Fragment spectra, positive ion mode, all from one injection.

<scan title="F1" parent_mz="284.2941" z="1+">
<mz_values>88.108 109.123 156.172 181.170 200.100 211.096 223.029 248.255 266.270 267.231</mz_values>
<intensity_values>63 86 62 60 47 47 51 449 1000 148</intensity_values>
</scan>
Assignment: Ion formula probably C18H38NO+. Observed at 68.2 min.

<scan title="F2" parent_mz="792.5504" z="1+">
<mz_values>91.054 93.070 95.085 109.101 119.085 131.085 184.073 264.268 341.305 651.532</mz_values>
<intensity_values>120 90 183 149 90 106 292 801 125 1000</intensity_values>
<ann>"C7H7+" "C7H9+" "C7H11+" "C8H13+" "C9H11+" "C10H11+" "C5H15NO4P+" "C18H34N+" "C21H41O3+" ""</ann>
</scan>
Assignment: The ion is C45H79NO8P+. Observed at 68.4 min.

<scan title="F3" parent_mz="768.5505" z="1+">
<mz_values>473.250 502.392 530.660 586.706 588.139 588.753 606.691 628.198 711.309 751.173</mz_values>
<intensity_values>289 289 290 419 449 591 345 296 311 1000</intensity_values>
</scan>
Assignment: Ion formula probably C43H79NO8P+. Observed at 68.4 min.

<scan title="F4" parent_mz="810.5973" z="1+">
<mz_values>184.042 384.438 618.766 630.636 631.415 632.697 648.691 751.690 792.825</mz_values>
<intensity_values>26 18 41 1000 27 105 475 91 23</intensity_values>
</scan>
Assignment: Ion formula probably C46H85NO8P+. Observed at 68.6 min.

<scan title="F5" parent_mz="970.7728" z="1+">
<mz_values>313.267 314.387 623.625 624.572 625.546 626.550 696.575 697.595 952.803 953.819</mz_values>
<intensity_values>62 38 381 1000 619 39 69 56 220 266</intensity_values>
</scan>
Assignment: Ion formula probably C63H102NO6+. What was isolated is the M+2 isotope of that ion. Observed at 69.0 min.

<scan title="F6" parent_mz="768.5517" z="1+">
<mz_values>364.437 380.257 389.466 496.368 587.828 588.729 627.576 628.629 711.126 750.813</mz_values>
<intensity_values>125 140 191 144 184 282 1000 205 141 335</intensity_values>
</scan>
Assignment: Ion formula probably C43H79NO8P+. Observed at 69.5 min.

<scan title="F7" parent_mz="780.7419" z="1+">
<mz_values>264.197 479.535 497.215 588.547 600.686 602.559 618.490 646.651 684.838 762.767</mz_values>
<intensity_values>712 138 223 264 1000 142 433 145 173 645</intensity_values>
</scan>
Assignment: Ion formula probably C49H98NO5+. Observed at 69.7 min.

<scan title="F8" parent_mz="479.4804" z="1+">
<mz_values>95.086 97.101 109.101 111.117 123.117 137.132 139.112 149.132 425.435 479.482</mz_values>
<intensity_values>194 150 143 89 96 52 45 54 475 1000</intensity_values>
<ann>"C7H11+" "C7H13+" "C8H13+" "C8H15+" "C9H15+" "C10H17+" "C9H15O+" "C11H17+" "C28H57O2+ (loss of C4H6)" "C32H63O2+ (precursor)"</ann>
</scan>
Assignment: Ion formula probably C32H63O2+. Observed at 71.0 min.

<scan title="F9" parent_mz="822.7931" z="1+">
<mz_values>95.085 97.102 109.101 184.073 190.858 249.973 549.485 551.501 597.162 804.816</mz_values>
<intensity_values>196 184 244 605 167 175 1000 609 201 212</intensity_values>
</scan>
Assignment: Low-mass fragments fit 109.101 C8H13+, 97.102 C7H13+, 95.085 C7H11+. No formula scored well. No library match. Observed at 71.1 min.

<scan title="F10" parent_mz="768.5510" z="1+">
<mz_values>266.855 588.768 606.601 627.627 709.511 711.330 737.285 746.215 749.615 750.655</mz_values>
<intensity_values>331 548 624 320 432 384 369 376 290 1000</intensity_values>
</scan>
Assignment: Ion formula probably C43H79NO8P+. Observed at 71.9 min.

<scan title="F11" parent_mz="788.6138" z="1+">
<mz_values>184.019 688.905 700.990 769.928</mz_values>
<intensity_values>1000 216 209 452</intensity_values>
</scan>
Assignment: Ion formula probably C44H87NO8P+. Observed at 72.0 min.

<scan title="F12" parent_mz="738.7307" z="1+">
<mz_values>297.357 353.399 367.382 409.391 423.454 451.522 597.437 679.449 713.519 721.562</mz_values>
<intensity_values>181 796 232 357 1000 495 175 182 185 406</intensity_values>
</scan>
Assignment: Ion formula probably C47H96NO4+. Observed at 72.3 min.

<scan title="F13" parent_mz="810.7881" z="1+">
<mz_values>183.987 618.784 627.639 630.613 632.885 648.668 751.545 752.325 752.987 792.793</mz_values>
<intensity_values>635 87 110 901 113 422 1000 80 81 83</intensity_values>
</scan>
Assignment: Ion formula probably C51H104NO5+. Observed at 72.8 min.

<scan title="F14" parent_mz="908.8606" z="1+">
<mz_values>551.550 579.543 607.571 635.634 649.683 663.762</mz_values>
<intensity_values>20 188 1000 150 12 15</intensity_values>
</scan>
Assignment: The ion is C57H114NO6+. Observed at 73.4 min.

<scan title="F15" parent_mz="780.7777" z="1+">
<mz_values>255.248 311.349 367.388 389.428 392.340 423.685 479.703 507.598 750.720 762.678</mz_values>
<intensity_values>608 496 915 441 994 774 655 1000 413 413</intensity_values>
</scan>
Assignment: Ion formula probably C50H102NO4+. A better scan would help confirm this. Observed at 73.5 min.

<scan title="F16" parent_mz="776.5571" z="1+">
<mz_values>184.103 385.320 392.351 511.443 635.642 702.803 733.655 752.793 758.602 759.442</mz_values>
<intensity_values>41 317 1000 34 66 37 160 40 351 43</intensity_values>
<ann>"" "" "C25H46NO2+" "" "" "" "" "" "" ""</ann>
</scan>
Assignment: A weak lead: PE 40:5, C45H80NO8P, [M+H-H2O]+. Observed at 73.9 min.

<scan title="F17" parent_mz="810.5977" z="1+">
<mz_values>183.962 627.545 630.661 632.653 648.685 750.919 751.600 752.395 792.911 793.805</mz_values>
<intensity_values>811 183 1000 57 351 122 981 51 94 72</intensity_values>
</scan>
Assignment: Ion formula probably C46H85NO8P+. Observed at 74.6 min.

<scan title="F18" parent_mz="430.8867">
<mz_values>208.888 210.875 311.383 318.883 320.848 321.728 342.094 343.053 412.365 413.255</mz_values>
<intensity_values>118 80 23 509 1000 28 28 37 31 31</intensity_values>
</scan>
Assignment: Likely inorganic or metal-containing ion. A better scan would help confirm this. Observed at 76.2 min.

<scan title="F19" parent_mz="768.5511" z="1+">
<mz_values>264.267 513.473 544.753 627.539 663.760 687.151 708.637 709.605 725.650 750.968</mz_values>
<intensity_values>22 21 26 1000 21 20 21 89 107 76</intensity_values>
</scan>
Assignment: Ion formula probably C43H79NO8P+. A better scan would help confirm this. Observed at 76.4 min.

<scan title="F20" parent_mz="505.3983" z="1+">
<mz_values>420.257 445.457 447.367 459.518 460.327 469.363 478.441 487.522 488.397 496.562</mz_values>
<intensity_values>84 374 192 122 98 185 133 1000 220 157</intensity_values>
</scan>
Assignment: Ion formula probably C30H53N2O4+. A better scan would help confirm this. Some main peaks are unassigned, so the spectrum may be mixed. Observed at 76.8 min.

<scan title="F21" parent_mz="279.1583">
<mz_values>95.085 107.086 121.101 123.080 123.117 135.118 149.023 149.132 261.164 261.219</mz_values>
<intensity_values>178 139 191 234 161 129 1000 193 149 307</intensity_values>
<ann>"C7H11+ (loss of C9H12O4)" "C8H11+ (loss of C8H12O4)" "C9H13+ (loss of C7H10O4)" "C8H11O+ (loss of C8H12O3)" "C9H15+ (loss of C7H8O4)" "" "C8H5O3+ (loss of C8H18O)" "C11H17+ (loss of C5H6O4)" "" ""</ann>
</scan>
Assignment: Ion C16H23O4+, likely [M+H]+ of C16H22O4; structure open. Likely class: Benzene and substituted derivatives. Observed at 76.9 min.
Ranked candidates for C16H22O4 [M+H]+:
  Dibutyl phthalate, CCCCOC(=O)c1ccccc1C(=O)OCCCC, p=9%
  Diisobutyl phthalate, CC(C)COC(=O)c1ccccc1C(=O)OCC(C)C, p=3%
  not listed, p=88%

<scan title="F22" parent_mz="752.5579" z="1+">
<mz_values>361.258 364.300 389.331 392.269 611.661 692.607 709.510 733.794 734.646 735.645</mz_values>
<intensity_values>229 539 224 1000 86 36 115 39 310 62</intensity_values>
<ann>"" "C26H38N+" "" "" "" "" "" "" "" ""</ann>
</scan>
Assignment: Ion formula probably C43H79NO7P+. Likely class: Glycerophospholipids. Observed at 77.3 min.

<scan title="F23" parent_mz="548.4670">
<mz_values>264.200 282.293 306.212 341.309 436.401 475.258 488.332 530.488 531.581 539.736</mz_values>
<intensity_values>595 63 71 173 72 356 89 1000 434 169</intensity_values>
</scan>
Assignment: The ion is C34H62NO4+. A better scan would help confirm this. Some main peaks are unassigned, so the spectrum may be mixed. Observed at 77.9 min.

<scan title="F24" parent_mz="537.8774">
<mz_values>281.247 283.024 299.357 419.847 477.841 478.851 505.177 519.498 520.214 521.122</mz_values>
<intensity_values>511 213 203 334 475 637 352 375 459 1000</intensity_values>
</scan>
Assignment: Likely inorganic or metal-containing ion. A better scan would help confirm this. Observed at 78.8 min.

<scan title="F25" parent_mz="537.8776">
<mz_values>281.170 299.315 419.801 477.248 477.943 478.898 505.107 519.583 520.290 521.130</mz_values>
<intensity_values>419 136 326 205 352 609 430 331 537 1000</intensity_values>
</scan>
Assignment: Likely inorganic or metal-containing ion. A better scan would help confirm this. Observed at 79.9 min.

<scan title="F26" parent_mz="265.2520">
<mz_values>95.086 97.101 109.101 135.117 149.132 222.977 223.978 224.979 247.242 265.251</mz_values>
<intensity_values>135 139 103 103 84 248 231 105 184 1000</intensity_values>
<ann>"C7H11+ (loss of C11H22O)" "C7H13+ (loss of C11H20O)" "C8H13+ (loss of C10H20O)" "C10H15+ (loss of C8H18O)" "C11H17+ (loss of C7H16O)" "" "" "" "C18H31+ (loss of H2O)" "C18H33O+ (precursor)"</ann>
</scan>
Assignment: The ion is C18H33O+. Observed at 79.9 min.

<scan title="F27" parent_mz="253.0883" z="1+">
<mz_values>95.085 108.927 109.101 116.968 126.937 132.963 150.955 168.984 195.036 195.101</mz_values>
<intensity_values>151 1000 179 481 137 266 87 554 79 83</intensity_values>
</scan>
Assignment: Low-mass fragments fit 109.101 C8H13+, 95.085 C7H11+. No formula scored well. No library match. Observed at 80.1 min.

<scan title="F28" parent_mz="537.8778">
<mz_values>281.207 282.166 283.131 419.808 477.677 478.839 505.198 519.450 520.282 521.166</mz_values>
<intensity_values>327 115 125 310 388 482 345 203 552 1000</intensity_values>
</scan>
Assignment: Likely inorganic or metal-containing ion. A better scan would help confirm this. Observed at 81.1 min.

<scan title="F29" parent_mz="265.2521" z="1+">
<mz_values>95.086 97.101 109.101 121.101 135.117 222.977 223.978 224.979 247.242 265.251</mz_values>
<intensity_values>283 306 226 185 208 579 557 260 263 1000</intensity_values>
<ann>"C7H11+ (loss of C11H22O)" "C7H13+ (loss of C11H20O)" "C8H13+ (loss of C10H20O)" "C9H13+ (loss of C9H20O)" "C10H15+ (loss of C8H18O)" "" "" "" "C18H31+ (loss of H2O)" "C18H33O+ (precursor)"</ann>
</scan>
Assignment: The ion is C18H33O+. Observed at 82.2 min.

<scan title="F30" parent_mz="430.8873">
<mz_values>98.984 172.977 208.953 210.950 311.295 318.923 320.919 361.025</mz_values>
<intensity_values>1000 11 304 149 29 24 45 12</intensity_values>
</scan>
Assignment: Likely inorganic or metal-containing ion. Observed at 82.8 min.

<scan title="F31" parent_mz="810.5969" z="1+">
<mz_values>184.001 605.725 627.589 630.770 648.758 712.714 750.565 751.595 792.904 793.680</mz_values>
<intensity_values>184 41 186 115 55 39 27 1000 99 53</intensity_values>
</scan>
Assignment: Ion formula probably C46H85NO8P+. Observed at 83.4 min.

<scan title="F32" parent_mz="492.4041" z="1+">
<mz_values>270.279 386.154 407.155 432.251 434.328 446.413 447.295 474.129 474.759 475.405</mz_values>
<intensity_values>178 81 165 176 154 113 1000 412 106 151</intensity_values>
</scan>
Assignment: Ion formula probably C30H54NO4+. Observed at 83.6 min.

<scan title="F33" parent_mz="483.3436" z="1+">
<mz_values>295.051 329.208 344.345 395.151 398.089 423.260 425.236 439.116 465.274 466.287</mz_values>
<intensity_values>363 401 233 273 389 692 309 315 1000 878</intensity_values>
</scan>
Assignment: Ion formula probably C29H48NaO4+. This ion alone may not settle the call. Observed at 83.9 min.

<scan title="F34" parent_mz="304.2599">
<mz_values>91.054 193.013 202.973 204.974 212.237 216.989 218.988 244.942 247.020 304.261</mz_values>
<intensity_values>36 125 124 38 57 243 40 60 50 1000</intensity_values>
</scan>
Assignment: The ion is C18H35NNaO+. This ion alone may not settle the call. Observed at 84.1 min.

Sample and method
Organism: Mus musculus
Instrument: LTQ Orbitrap Velos
Study design: Lipidomics of C57BL/6J mouse cortex after infection with wild-type West Nile virus, an E218A mutant, or mock inoculation with PBS. Samples were collected at 1, 2, 4 and 6 days after infection with 5 mice per group.
Sample metadata: extract: MPLEx chloroform/methanol, lipid phase; treatment: wild-type West Nile virus; method: LC-MS/MS lipidomics, positive mode, C18 150 mm; time: 2 days; strain: C57BL/6J; material: brain cortex
Study: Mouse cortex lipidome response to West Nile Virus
